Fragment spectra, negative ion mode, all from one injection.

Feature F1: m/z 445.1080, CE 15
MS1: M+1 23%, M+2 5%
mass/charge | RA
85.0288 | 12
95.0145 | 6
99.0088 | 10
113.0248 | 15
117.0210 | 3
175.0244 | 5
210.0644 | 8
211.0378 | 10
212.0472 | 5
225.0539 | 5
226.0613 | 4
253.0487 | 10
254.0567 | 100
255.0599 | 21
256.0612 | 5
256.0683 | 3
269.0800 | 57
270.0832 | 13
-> Tentative formulas, best first: C17H21N2O12- (score 0.39, explains 100%); C21H21N2O7S- (score 0.12, explains 100%). RT 6.2 min.

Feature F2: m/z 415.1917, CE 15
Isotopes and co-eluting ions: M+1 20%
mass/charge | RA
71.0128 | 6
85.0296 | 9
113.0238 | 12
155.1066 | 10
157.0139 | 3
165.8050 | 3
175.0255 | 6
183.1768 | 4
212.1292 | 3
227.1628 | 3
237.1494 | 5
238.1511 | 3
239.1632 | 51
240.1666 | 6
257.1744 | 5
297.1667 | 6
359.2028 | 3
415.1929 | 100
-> No annotation. RT 6.3 min.

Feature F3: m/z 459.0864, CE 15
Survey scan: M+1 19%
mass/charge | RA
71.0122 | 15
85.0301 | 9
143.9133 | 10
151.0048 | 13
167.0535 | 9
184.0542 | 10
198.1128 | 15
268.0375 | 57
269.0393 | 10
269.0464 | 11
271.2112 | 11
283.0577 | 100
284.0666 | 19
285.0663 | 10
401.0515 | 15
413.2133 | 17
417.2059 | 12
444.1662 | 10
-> Unassigned. RT 6.4 min.

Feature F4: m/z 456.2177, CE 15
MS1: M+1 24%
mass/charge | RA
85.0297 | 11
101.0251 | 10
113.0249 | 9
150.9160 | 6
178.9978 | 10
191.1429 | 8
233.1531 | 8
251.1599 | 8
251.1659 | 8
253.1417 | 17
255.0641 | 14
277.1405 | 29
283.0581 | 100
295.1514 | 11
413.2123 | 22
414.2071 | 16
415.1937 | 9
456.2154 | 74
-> Mass differences fit C2H2O to 414.2071, HNCO to 413.2123. RT 6.5 min.

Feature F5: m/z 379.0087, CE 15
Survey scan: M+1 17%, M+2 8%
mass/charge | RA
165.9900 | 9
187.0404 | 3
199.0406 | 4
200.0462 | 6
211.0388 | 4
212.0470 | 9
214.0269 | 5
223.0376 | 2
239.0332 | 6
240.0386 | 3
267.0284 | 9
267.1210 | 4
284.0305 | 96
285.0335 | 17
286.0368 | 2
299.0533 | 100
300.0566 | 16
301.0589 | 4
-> Likely formula C16H12O9S ([M-H]-, ion C16H11O9S-). RT 6.6 min.

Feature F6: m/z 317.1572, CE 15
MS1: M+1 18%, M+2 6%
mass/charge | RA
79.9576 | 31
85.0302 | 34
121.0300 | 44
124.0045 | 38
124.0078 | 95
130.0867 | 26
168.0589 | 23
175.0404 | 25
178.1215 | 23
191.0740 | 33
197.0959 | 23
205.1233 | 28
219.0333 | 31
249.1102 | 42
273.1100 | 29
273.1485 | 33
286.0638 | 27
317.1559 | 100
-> Unknown. RT 6.7 min.

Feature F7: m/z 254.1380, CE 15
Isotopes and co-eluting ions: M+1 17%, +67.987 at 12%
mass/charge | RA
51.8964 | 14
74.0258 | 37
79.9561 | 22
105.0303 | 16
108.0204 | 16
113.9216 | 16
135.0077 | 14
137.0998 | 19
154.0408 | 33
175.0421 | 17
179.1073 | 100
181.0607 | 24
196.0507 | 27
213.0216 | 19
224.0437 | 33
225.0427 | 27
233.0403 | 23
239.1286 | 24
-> Mass differences fit C2H5NO2 to 179.1073. RT 6.7 min.

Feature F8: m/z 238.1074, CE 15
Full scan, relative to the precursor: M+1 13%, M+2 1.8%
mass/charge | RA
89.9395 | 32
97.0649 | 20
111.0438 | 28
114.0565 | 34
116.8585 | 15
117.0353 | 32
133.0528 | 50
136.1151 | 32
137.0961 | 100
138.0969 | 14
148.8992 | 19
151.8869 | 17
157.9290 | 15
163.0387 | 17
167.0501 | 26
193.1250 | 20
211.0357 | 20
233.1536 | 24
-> Tentative formulas, best first: C12H16NO4- (score 0.63, explains 51%). The first would be C12H17NO4 as [M-H]-. If C12H16NO4-: main product ions: 167.0501 C12H7O-, 163.0387 C9H7O3-, 137.0961 C9H13O-, 117.0353 C8H5O-, 114.0565 C5H8NO2-, 111.0438 C6H7O2-, 97.0649 C6H9O-. RT 7.0 min.

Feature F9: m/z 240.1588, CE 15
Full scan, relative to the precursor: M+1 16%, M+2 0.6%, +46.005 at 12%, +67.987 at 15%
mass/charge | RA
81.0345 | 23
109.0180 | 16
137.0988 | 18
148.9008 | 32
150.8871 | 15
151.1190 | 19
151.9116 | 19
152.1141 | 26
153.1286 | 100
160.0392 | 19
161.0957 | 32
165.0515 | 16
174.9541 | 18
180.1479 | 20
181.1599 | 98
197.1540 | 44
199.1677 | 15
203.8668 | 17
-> Mass differences fit HNCO to 197.1540. Tentative formulas, best first: C13H22NO3- (score 0.34, explains 39%). RT 7.4 min.

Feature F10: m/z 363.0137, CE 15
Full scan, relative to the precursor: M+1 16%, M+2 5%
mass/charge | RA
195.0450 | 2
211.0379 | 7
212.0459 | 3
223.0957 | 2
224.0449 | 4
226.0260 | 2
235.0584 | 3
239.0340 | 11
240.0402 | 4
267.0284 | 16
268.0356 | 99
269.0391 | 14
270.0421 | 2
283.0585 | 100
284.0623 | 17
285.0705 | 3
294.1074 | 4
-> Mass differences fit SO3 to 283.0585. Tentative formulas, best first: C11H11N2O10S- (score 0.32, explains 77%). RT 7.5 min.

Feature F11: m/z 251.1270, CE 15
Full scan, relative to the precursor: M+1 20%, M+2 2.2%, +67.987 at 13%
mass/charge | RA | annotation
80.0574 | 31 | 
99.0805 | 21 | C6H11O-
105.0710 | 72 | C8H9-
108.0211 | 67 | 
113.0598 | 48 | C6H9O2-
118.9445 | 33 | 
127.0731 | 26 | 
131.0491 | 91 | C9H7O-
133.0523 | 19 | 
157.0619 | 30 | 
164.0473 | 38 | 
175.1118 | 43 | C12H15O-
187.1145 | 27 | C13H15O-
193.0864 | 23 | C11H13O3-
207.0623 | 53 | 
221.0348 | 23 | 
223.0398 | 81 | 
251.1273 | 100 | C14H19O4- (precursor)
-> Best ion formula, uncertain: C14H19O4-. This scan alone may not settle the call. RT 7.8 min.

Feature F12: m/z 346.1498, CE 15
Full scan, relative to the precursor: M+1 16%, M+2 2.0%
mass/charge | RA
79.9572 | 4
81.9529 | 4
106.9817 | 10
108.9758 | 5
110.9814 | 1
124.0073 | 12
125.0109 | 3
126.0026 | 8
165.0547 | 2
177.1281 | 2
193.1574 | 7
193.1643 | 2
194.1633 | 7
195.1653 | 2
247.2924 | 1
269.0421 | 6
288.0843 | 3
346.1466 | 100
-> Tentative formulas, best first: C19H24NO3S- (score 0.11, explains 58%). RT 8.0 min.

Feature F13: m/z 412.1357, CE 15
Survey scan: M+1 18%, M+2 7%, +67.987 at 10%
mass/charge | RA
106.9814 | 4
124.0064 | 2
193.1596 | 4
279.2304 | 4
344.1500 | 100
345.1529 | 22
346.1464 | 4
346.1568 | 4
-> Tentative formulas, best first: C19H27NO5PS- (score 0.11, explains 92%). RT 8.2 min.

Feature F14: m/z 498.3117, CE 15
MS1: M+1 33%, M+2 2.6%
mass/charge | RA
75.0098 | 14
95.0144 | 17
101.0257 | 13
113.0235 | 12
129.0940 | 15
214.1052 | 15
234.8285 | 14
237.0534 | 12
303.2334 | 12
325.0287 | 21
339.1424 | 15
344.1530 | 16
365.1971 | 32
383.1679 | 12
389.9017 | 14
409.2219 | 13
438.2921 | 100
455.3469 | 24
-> Mass differences fit C2H4O2 to 438.2921. RT 8.3 min.

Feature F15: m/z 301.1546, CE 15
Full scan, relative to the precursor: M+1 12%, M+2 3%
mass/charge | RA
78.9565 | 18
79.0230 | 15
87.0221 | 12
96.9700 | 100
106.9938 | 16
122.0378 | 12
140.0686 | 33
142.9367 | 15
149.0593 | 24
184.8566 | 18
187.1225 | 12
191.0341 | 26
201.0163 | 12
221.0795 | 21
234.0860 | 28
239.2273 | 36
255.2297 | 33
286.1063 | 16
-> Best ion formula, uncertain: C15H26O4P-. This scan alone may not settle the call. Much of the strong signal is not assigned to this ion. RT 8.6 min.

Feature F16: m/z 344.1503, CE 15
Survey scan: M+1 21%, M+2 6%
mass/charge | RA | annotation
151.0035 | 5 | 
165.0204 | 8 | C8H5O4-
165.0545 | 13 | C9H9O3-
181.0499 | 16 | C9H9O4-
195.0677 | 5 | C10H11O4-
207.0658 | 100 | C11H11O4-
210.0529 | 5 | 
222.0496 | 8 | 
223.0601 | 16 | C11H11O5-
235.0590 | 49 | 
236.0641 | 9 | 
278.1136 | 78 | 
279.1151 | 10 | 
299.2560 | 58 | 
300.2593 | 8 | 
301.1551 | 9 | 
329.1765 | 9 | 
344.1506 | 75 | C19H22NO5- (precursor)
-> Best ion formula, uncertain: C19H22NO5-. RT 9.0 min.

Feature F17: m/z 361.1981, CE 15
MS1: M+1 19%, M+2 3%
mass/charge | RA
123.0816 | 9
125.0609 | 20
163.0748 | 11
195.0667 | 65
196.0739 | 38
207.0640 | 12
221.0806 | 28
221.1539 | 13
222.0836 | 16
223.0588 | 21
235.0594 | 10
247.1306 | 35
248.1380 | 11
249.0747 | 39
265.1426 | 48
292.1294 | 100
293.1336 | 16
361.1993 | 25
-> No annotation. RT 9.2 min.

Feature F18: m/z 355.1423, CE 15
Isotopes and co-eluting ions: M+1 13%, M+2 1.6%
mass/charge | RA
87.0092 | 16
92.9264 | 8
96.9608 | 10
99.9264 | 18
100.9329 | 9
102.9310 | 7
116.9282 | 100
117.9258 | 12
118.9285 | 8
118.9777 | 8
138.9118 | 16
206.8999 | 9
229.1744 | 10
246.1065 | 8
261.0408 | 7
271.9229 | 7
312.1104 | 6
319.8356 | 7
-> Unassigned. RT 9.4 min.

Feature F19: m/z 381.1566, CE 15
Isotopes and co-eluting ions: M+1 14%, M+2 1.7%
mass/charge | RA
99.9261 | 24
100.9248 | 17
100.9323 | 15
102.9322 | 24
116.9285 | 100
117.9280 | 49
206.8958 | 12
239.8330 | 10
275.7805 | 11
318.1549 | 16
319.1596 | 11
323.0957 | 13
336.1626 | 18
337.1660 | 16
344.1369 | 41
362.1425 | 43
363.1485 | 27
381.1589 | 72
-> Mass differences fit H2O to 363.1485, CO2 to 337.1660. RT 9.5 min.

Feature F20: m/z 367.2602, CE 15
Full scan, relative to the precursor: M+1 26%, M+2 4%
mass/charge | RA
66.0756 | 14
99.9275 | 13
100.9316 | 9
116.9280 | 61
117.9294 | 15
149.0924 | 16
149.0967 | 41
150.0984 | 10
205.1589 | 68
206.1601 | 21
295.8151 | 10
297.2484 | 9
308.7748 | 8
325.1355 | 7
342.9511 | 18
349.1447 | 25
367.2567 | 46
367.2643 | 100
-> Unassigned. RT 9.6 min.

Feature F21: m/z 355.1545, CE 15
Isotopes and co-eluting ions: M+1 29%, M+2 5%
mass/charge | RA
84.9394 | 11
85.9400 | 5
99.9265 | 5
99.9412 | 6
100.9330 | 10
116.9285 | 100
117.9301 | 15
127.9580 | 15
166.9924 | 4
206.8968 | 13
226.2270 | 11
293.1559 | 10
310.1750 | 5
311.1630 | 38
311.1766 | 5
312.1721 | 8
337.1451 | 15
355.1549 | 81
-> Mass differences fit H2O to 337.1451, CO2 to 311.1630. RT 9.9 min.

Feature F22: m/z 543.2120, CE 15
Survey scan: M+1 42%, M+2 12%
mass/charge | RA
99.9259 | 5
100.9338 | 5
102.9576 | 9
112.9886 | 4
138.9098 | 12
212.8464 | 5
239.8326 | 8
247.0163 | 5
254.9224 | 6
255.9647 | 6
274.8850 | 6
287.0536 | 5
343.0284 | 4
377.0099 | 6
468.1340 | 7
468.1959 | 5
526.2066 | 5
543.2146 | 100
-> No confident match or formula. RT 9.9 min.

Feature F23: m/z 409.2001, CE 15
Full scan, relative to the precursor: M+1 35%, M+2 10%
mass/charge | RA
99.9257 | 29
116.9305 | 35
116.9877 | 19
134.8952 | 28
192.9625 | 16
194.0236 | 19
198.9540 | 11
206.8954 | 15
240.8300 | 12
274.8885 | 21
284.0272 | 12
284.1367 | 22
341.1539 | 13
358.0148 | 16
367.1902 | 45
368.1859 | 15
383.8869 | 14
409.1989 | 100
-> Mass differences fit C2H2O to 367.1902. RT 10.2 min.

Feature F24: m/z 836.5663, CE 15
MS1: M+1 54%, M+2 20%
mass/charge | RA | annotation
112.9836 | 2 | 
157.1034 | 2 | 
191.1789 | 4 | C14H23-
283.2403 | 18 | 
327.2169 | 6 | C18H31O5-
327.2303 | 29 | 
328.2299 | 5 | C21H30NO2-
412.1384 | 3 | 
448.3146 | 4 | 
466.3227 | 21 | 
467.3236 | 4 | 
500.8388 | 2 | 
623.6358 | 2 | 
659.2004 | 3 | 
776.5439 | 100 | C41H79NO10P-
777.5481 | 50 | 
778.5495 | 17 | 
836.5666 | 37 | C43H83NO12P- (precursor)
-> Best ion formula, uncertain: C43H83NO12P-. This scan alone may not settle the call. RT 11.5 min.

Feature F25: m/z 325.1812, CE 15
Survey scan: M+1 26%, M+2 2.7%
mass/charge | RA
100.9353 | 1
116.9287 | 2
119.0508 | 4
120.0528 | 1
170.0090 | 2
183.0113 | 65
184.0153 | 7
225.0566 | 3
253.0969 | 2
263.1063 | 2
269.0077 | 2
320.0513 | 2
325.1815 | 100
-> Reads as iron adduct ion (FeC12H33N2O4-). RT 12.1 min.

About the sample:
Acquired on: Waters SYNAPT G2-S
